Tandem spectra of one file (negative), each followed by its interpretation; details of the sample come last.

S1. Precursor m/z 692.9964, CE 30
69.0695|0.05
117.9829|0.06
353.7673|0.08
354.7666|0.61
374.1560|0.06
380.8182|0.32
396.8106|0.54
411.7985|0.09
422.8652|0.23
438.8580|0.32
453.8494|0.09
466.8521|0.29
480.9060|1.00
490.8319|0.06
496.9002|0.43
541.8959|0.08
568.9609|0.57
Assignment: Likely inorganic or metal-containing ion. It comes off at 1317 s.

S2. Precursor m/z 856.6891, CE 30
52.0529|0.15
59.0135|0.71 [C2H3O2-]
71.0135|0.40 [C3H3O2-]
78.9590|0.25
89.0240|0.99 [C3H5O3-]
101.0240|0.43 [C4H5O3-]
113.0245|0.29 [C5H5O3-]
119.0351|0.30 [C4H7O4-]
250.1474|0.21
392.3900|0.29 [C26H50NO-]
566.0468|0.24
634.6328|0.23
645.2604|0.20
648.6291|1.00 [C42H82NO3-]
810.6736|0.88
Assignment: [M+HCOO]- of HexCer 42:1;O2, C48H93NO8. This scan alone may not settle the call. It comes off at 1317 s.

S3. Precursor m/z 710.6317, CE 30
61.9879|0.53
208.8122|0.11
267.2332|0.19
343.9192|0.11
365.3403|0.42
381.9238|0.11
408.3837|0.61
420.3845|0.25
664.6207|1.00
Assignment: Ion formula probably C43H84NO6-. This scan alone may not settle the call. It comes off at 1317 s.

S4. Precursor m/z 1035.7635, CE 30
61.9879|0.06
67.0987|0.04
82.9231|0.05
139.0878|0.06
279.2330|0.50 [C18H31O2-]
281.2484|1.00 [C18H33O2-]
304.1266|0.06
538.8356|0.06
568.0933|0.07
720.0169|0.06
757.0560|0.06
788.5881|0.07
Assignment: C60H108O11P-; most likely C60H109O11P as [M-H]-. No structure assigned. This scan alone may not settle the call. It comes off at 1322 s.
Candidates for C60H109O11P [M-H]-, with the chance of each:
CCCCCC=CCC=CCCCCCCCC(=O)OC(COC(=O)CCCCCCCC=CCCCCCCCC)COP(=O)(O)OCC(CO)OC(=O)CCCCCCCC=CCCCCCCCC 0.16
CCCCCC=CCC=CCCCCCCCC(=O)OCC(COP(=O)(O)OCC(CO)OC(=O)CCCCCCCC=CCCCCCCCC)OC(=O)CCCCCCCC=CCCCCCCCC 0.08
CCCC=CCC=CCCCCCCCC(=O)OC(CO)COP(=O)(O)OCC(COC(=O)CCCCCCCC=CCCCCCCCC)OC(=O)CCCCCCCCCC=CCCCCCCCC 0.03
something else 0.73

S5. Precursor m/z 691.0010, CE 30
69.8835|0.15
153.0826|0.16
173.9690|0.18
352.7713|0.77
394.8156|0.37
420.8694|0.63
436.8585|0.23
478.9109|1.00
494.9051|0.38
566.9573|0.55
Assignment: Likely inorganic or metal-containing ion. It comes off at 1320 s.

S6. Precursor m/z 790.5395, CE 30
140.0123|0.26 [C2H7NO4P-]
210.0237|0.20
238.8778|0.22
283.2642|1.00 [C18H35O2-]
569.2650|0.21
603.5630|0.19
609.0782|0.27
Assignment: C45H77NO8P-; most likely C45H78NO8P as [M-H]-. No structure assigned. It comes off at 1317 s.

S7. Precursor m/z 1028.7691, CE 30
105.1086|0.26
178.0872|0.21 [C10H12NO2-]
220.0165|0.23 [C10H7NO3P-]
267.2657|0.29
283.2649|0.54 [C18H35O2-]
303.2334|1.00 [C20H31O2-]
304.3642|0.23
385.2664|0.26
428.7743|0.24
961.3519|0.25
Assignment: Ion formula probably C61H107NO9P-. It comes off at 1316 s.
Candidates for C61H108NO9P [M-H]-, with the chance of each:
CCC=CCC=CCC=CCC=CCCCCCCC(=O)OC(COC(=O)CCCCCCCCCCCCCCCCC)COP(=O)(O)OCCNC(=O)CCCCCCCC=CCC=CCCCCC 0.14
CCCCCC=CCC=CCC=CCC=CCCCC(=O)OCC(COP(=O)(O)OCCNC(=O)CCCCCCCC=CCC=CCCCCC)OC(=O)CCCCCCCCCCCCCCCCC 0.05
CCC=CCC=CCC=CCC=CCCCCCCC(=O)OCC(COP(=O)(O)OCCNC(=O)CCCCCCCC=CCC=CCCCCC)OC(=O)CCCCCCCCCCCCCCCCC 0.04
CCCCCC=CCC=CCC=CCC=CCCCC(=O)OC(COC(=O)CCCCCCCCCCCCCCCCC)COP(=O)(O)OCCNC(=O)CCCCCCCC=CCC=CCCCCC 0.04
something else 0.73

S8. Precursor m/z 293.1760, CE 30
71.0136|0.08 [C3H3O2-]
192.1154|0.05
193.1590|0.16 [C13H21O-]
220.1462|0.46 [C14H20O2-•]
221.1547|1.00 [C14H21O2-]
236.1053|0.90 [C13H16O4-•]
249.1852|0.08 [C16H25O2-]
293.1759|0.24 [precursor]
Assignment: [M-H]- of C17H26O4; probably CC(C)(C)C1=CC(O)(CCC(=O)O)C=C(C(C)(C)C)C1=O or a near isomer. It comes off at 1321 s.
Candidates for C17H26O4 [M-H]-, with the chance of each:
CC(C)(C)C1=CC(O)(CCC(=O)O)C=C(C(C)(C)C)C1=O 0.46
something else 0.54

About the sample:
Mass spectrometer: Thermo Q Exactive Orbitrap
Study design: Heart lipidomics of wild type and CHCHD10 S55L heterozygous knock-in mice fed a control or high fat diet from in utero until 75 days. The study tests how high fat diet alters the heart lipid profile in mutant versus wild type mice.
Sample: run type: pooled QC; method: negative mode; material: Heart; treatment: High Fat Diet; sample source: Heart
Project: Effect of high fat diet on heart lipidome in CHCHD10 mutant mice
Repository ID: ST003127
